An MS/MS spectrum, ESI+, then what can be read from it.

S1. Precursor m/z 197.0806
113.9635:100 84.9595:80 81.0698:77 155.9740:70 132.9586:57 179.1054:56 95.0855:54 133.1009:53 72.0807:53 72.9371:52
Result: By mass alone: 95.0855 C7H11+, 81.0698 C6H9+. tR 6.6 min.

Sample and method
Source: Mus musculus
MS platform: Q Exactive
Method: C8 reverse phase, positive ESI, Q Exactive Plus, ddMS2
Material: stomach tissue
Project: Mice GIMap Stomach Positive
